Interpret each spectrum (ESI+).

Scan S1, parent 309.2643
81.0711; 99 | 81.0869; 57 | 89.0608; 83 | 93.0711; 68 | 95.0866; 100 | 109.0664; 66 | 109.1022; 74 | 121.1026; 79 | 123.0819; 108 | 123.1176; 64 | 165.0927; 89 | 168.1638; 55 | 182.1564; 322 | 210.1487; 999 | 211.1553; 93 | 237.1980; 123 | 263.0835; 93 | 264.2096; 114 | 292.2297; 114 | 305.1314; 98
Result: Small ions: 109.1022 C8H13+. RT 238 s.

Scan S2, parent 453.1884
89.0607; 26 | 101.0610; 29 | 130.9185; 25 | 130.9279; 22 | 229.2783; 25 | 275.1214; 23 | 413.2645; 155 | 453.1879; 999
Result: Best ion formula, uncertain: C21H34KO8+. Another ion of the same compound would help confirm this. RT 238 s.

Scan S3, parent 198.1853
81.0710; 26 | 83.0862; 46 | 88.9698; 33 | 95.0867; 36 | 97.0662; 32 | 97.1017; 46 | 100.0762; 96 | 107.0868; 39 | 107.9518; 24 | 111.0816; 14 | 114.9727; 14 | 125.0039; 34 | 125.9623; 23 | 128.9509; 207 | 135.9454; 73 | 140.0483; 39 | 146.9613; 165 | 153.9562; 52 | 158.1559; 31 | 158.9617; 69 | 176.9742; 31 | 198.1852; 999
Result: The ion is C12H24NO+. A better scan would help confirm this. RT 240 s.

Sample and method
Source given for the study: environmental samples
MS platform: Q Exactive
Preparation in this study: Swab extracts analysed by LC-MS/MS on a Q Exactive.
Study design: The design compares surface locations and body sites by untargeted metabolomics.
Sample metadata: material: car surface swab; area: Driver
Data set: MS Human habitat Group 3
